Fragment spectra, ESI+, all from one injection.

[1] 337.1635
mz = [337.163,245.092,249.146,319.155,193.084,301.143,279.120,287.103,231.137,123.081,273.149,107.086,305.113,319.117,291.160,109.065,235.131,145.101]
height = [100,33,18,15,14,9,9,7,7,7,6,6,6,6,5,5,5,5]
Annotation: Neutral losses: H2O to 319.155, 2 H2O to 301.143, CH2O2 to 291.160, CH2O2 + H2O to 273.149. Low-mass fragments fit 145.101 C11H13+, 109.065 C7H9O+, 107.086 C8H11+. No formula scored well. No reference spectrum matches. RT = 4.9 min

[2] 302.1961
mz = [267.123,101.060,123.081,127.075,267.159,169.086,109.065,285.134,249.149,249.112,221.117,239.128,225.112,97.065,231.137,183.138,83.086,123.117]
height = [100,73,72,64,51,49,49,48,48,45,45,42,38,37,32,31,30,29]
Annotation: Tentative composition C15H28NO5+. Confidence 0.81. RT = 4.9 min.
Peak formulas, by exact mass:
- m/z 83.086 C6H11+
- m/z 97.065 C6H9O+
- m/z 101.060 C5H9O2+
- m/z 109.065 C7H9O+ (loss of C8H19NO4)
- m/z 123.117 C9H15+ (loss of C6H13NO5)
- m/z 127.075 C7H11O2+ (loss of C8H17NO3)
- m/z 169.086 C9H13O3+ (loss of C6H15NO2)
- m/z 183.138 C11H19O2+ (loss of C4H9NO3)
- m/z 221.117 C13H17O3+ (loss of C2H11NO2)
- m/z 225.112 C12H17O4+ (loss of C3H11NO)
- m/z 239.128 C13H19O4+ (loss of C2H9NO)
- m/z 249.149 C15H21O3+ (loss of 2 H2O + NH3)
- m/z 267.159 C15H23O4+ (loss of H2O + NH3)

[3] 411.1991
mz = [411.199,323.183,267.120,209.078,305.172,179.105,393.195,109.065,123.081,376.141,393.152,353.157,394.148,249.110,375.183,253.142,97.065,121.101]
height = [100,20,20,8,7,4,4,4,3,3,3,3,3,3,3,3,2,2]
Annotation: Likely formula C19H32O8 ([M+Na]+, ion C19H32NaO8+). Confidence 0.83. RT = 4.9 min.
Peak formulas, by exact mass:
- m/z 97.065 C6H9O+
- m/z 109.065 C7H9O+
- m/z 179.105 C9H16NaO2+
- m/z 209.078 C9H14NaO4+
- m/z 249.110 C12H18NaO4+ (loss of C7H14O4)
- m/z 253.142 C12H22NaO4+ (loss of C7H10O4)
- m/z 267.120 C12H20NaO5+ (loss of C7H12O3)
- m/z 305.172 C16H26NaO4+ (loss of C3H6O4)
- m/z 323.183 C16H28NaO5+ (loss of C3H4O3)
- m/z 353.157 C16H26NaO7+ (loss of C3H6O)
- m/z 411.199 C19H32NaO8+ precursor

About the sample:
Source given for the study: environmental samples
Mass spectrometer: Q Exactive
Preparation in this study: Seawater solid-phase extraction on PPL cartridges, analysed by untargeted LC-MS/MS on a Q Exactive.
Extract: PPL solid-phase extraction
Material: coastal sea water DOM
Study: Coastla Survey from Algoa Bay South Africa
